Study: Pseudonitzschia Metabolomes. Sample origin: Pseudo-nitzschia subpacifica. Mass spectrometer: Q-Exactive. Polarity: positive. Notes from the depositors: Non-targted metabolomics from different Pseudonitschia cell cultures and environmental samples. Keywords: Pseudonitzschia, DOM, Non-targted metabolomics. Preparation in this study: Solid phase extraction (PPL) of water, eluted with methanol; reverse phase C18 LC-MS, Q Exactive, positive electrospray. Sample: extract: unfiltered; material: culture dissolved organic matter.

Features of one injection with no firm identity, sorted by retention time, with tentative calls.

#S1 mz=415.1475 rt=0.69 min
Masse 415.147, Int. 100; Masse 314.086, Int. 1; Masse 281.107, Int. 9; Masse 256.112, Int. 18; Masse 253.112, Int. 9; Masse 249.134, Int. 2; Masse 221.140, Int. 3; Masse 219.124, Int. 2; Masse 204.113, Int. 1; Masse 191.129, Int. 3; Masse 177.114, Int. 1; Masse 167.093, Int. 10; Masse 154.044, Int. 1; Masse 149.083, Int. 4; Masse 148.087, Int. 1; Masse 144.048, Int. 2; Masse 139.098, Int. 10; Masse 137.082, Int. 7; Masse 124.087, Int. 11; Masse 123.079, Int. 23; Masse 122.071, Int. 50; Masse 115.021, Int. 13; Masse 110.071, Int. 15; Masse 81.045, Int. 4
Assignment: Small ions: 167.093 C7H11N4O+, 149.083 C7H9N4+, 139.098 C6H11N4+, 137.082 C6H9N4+, 124.087 C6H10N3+, 122.071 C6H8N3+, 110.071 C5H8N3+, 81.045 C4H5N2+. Formula candidates: C17H27N4O4S2+, score 0.24.

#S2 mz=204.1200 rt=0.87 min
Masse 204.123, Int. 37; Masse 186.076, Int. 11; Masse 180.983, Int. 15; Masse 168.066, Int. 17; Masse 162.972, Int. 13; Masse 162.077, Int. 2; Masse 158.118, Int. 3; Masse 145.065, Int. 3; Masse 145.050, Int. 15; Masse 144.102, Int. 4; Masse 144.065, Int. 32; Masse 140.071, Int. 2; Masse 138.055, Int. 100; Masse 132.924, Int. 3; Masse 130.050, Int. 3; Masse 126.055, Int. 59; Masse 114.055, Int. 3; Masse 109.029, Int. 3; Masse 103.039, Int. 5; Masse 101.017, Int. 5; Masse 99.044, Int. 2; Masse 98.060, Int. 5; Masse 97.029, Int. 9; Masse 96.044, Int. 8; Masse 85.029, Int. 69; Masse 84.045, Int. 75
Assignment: Small ions: 144.065 C6H10NO3+.

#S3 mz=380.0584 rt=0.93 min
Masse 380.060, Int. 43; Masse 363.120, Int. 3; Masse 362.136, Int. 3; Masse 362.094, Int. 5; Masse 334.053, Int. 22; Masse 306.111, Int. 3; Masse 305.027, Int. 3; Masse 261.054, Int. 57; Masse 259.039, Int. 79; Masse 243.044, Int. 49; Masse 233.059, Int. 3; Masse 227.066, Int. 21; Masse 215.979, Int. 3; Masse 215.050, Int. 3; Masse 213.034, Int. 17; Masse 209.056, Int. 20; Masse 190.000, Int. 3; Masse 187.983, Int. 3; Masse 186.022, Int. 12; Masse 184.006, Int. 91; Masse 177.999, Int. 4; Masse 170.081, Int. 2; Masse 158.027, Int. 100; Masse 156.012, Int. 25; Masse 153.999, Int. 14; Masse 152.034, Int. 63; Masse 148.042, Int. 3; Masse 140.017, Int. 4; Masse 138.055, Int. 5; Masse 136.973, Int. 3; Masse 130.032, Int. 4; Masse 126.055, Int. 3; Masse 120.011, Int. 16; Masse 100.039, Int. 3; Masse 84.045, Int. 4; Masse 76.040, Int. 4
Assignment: Ion formula probably C12H18N3O7S2+. (p = 0.58).
Peaks:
m/z 120.011 C3H6NO2S+
m/z 138.055 C7H8NO2+
m/z 152.034 C7H6NO3+
m/z 156.012 C6H6NO2S+
m/z 158.027 C6H8NO2S+
m/z 184.006 C7H6NO3S+
m/z 186.022 C7H8NO3S+
m/z 209.056 C9H9N2O4+
m/z 213.034 C8H9N2O3S+
m/z 227.066 C9H11N2O5+
m/z 243.044 C9H11N2O4S+
m/z 259.039 C9H11N2O5S+
m/z 261.054 C9H13N2O5S+
m/z 334.053 C11H16N3O5S2+
m/z 380.060 C12H18N3O7S2+ precursor

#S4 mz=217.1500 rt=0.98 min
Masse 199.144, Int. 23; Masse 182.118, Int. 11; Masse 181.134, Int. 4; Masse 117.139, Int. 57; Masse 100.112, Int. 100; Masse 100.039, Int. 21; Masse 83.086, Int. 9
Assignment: Small ions: 117.139 C6H17N2+, 100.112 C6H14N+.

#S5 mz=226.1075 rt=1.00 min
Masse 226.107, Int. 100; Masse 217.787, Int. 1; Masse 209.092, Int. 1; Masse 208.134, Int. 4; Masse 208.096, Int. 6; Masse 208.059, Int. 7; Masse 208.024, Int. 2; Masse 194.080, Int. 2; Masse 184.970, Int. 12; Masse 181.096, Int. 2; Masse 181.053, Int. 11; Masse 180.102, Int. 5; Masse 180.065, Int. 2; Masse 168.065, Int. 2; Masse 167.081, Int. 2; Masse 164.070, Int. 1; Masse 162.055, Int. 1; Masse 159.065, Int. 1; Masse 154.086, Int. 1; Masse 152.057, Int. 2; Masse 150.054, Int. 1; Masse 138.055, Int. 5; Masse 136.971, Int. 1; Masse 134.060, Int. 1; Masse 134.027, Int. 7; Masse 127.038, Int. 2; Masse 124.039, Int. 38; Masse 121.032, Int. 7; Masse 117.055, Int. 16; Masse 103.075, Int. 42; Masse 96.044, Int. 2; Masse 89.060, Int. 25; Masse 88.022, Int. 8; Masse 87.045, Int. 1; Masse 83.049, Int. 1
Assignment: Ion formula probably C11H16NO4+. (p = 0.82).
Peaks:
m/z 89.060 C4H9O2+
m/z 96.044 C5H6NO+
m/z 103.075 C5H11O2+
m/z 117.055 C5H9O3+
m/z 124.039 C6H6NO2+
m/z 127.038 C6H7O3+
m/z 138.055 C7H8NO2+
m/z 168.065 C8H10NO3+
m/z 180.065 C9H10NO3+
m/z 180.102 C10H14NO2+
m/z 208.096 C11H14NO3+
m/z 226.107 C11H16NO4+ precursor

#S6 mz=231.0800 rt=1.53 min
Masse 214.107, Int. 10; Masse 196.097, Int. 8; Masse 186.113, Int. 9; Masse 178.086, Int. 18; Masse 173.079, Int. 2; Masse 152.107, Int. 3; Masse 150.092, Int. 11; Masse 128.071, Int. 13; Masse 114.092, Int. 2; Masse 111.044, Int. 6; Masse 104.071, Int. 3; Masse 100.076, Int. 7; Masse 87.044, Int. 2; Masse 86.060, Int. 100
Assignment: Formula candidates: C9H15N2O3S+, score 0.74. If right, neutral C9H14N2O3S, [M+H]+. Under C9H15N2O3S+: peaks explained: 150.092 C9H12NO+, 128.071 C6H10NO2+, 111.044 C6H7O2+, 100.076 C5H10NO+, 86.060 C4H8NO+.

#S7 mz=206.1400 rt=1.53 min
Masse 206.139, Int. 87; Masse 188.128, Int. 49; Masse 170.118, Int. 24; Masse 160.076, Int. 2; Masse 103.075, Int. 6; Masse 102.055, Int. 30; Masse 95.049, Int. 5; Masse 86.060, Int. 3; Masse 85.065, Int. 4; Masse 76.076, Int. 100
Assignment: Precursor loses 2 H2O to 170.118. Small ions: 103.075 C5H11O2+, 102.055 C4H8NO2+, 76.076 C3H10NO+.

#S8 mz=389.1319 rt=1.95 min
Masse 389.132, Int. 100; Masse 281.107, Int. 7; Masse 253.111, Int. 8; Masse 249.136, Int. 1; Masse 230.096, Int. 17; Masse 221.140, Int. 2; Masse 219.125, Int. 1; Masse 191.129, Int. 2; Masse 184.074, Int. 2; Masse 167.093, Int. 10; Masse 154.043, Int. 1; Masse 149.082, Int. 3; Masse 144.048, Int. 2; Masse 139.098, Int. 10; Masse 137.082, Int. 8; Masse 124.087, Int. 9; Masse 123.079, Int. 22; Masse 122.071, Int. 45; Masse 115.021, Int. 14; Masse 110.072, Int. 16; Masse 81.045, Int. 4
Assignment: Small ions: 167.093 C7H11N4O+, 149.082 C7H9N4+, 139.098 C6H11N4+, 137.082 C6H9N4+, 124.087 C6H10N3+, 122.071 C6H8N3+, 110.072 C5H8N3+, 81.045 C4H5N2+. Formula candidates: C15H25N4O4S2+, score 0.11.

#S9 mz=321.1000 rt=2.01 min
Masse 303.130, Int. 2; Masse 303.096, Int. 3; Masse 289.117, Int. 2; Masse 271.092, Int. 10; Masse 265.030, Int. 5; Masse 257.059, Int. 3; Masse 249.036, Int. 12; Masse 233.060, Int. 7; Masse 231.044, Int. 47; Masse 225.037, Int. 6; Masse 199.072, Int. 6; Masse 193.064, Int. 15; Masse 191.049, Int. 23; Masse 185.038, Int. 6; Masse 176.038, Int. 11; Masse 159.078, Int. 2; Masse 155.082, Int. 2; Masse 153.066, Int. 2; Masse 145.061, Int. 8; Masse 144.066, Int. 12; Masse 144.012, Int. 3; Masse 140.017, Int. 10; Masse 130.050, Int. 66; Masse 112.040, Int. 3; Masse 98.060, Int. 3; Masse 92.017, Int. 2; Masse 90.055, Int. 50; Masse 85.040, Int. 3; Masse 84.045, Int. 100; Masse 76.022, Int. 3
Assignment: Small ions: 130.050 C5H8NO3+, 90.055 C3H8NO2+, 84.045 C4H6NO+.

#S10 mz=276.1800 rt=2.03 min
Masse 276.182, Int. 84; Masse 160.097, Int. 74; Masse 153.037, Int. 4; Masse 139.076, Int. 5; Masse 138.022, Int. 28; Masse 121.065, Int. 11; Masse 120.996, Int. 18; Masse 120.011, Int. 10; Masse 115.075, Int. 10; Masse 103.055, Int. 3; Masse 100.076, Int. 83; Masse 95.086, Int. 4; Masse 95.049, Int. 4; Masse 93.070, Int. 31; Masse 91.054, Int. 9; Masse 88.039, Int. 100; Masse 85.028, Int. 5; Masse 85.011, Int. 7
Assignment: Ion formula probably C13H26NO5+. A better scan would help confirm this. (p = 0.69).
Peaks:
m/z 85.028 C4H5O2+
m/z 88.039 C3H6NO2+
m/z 91.054 C7H7+
m/z 93.070 C7H9+
m/z 100.076 C5H10NO+
m/z 115.075 C6H11O2+
m/z 121.065 C8H9O+
m/z 139.076 C8H11O2+
m/z 160.097 C7H14NO3+
m/z 276.182 C13H26NO5+ precursor

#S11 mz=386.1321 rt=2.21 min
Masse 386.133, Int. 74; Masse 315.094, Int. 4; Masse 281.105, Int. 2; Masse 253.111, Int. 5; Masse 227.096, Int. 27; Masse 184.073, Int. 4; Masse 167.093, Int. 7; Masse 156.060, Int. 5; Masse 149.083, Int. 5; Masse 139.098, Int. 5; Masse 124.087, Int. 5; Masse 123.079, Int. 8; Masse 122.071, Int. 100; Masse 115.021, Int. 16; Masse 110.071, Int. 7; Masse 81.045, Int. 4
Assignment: Small ions: 167.093 C7H11N4O+, 139.098 C6H11N4+, 124.087 C6H10N3+, 122.071 C6H8N3+, 110.071 C5H8N3+.

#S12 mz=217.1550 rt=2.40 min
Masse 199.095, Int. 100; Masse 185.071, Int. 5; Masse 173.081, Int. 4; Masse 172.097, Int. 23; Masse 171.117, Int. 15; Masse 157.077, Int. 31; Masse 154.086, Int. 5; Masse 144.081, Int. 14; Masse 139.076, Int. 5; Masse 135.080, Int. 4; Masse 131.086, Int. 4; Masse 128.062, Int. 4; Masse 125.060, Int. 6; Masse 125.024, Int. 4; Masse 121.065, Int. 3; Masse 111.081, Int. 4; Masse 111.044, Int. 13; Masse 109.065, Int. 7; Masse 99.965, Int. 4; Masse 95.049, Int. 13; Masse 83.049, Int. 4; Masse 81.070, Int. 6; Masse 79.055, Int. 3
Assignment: Precursor loses C2H7N to 172.097. Small ions: 172.097 C8H14NO3+, 109.065 C7H9O+, 95.049 C6H7O+, 81.070 C6H9+.

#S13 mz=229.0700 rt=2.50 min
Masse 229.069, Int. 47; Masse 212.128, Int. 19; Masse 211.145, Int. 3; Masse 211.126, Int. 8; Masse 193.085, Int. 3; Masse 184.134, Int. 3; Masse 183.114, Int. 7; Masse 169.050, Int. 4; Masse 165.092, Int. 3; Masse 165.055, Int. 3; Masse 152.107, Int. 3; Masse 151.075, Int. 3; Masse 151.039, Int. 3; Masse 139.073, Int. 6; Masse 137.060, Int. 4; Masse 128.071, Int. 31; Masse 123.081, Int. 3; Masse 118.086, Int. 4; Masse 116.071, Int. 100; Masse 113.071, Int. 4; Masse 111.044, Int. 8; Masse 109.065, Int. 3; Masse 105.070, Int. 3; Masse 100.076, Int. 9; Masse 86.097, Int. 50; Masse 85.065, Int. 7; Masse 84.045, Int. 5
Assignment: Small ions: 111.044 C6H7O2+, 85.065 C5H9O+.

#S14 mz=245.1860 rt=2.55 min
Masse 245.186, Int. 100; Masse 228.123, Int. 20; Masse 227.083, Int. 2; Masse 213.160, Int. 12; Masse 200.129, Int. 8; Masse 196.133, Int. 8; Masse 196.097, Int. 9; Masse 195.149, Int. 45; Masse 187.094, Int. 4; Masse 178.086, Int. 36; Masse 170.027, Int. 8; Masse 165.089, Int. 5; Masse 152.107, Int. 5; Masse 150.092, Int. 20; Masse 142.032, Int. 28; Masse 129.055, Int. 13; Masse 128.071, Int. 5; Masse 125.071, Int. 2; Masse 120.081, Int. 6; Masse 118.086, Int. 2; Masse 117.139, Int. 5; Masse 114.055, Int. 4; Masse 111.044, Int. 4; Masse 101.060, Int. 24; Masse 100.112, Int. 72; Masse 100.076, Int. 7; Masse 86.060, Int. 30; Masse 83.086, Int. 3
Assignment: C12H25N2O3+; most likely C12H24N2O3 as [M+H]+. No structure assigned. Likely class: Fatty Acyls. (p = 0.89).
Peaks:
m/z 83.086 C6H11+
m/z 86.060 C4H8NO+
m/z 100.076 C5H10NO+
m/z 100.112 C6H14N+
m/z 101.060 C5H9O2+
m/z 111.044 C6H7O2+
m/z 114.055 C5H8NO2+
m/z 117.139 C6H17N2+
m/z 120.081 C8H10N+
m/z 128.071 C6H10NO2+
m/z 129.055 C6H9O3+
m/z 150.092 C9H12NO+
m/z 152.107 C9H14NO+
m/z 195.149 C11H19N2O+
m/z 196.133 C11H18NO2+
m/z 200.129 C10H18NO3+
m/z 213.160 C11H21N2O2+
m/z 245.186 C12H25N2O3+ precursor
Chance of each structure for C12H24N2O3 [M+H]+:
6-(6-aminohexylamino)-6-oxohexanoic acid, NCCCCCCNC(=O)CCCCC(=O)O (in silico) (0.13)
COC(=O)CCCC(=O)NCCCCCCN (in silico) (0.04)
something else (0.83)

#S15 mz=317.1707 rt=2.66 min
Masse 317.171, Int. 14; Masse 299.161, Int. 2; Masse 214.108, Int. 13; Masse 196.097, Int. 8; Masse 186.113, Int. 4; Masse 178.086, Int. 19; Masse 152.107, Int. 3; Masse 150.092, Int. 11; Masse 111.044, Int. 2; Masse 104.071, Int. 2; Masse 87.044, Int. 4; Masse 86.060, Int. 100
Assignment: Tentatively 4-{5-[(3-carboxypropyl)carbamoyl]pentanamido}butanoic acid, O=C(O)CCCNC(=O)CCCCC(=O)NCCCC(=O)O (C14H24N2O6, [M+H]+). Likely class: Carboxylic acids and derivatives. (p = 0.57).
Peaks:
m/z 86.060 C4H8NO+
m/z 150.092 C9H12NO+
m/z 186.113 C9H16NO3+
m/z 196.097 C10H14NO3+
m/z 214.108 C10H16NO4+
m/z 317.171 C14H25N2O6+ precursor
Chance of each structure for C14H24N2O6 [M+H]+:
4-{5-[(3-carboxypropyl)carbamoyl]pentanamido}butanoic acid, O=C(O)CCCNC(=O)CCCCC(=O)NCCCC(=O)O (0.57)
something else (0.43)

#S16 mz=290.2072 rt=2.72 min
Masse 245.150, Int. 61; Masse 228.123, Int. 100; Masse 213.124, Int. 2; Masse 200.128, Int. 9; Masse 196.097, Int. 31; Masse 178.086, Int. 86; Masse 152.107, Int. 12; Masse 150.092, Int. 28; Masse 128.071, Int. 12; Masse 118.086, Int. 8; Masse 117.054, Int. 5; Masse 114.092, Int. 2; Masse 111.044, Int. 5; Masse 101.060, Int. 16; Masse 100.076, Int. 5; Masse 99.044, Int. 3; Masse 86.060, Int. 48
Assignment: Precursor loses C2H7N to 245.150. Small ions: 128.071 C6H10NO2+, 118.086 C5H12NO2+, 117.054 C5H9O3+, 111.044 C6H7O2+, 101.060 C5H9O2+, 100.076 C5H10NO+, 86.060 C4H8NO+. Formula candidates: C13H28N3O4+, score 0.11.
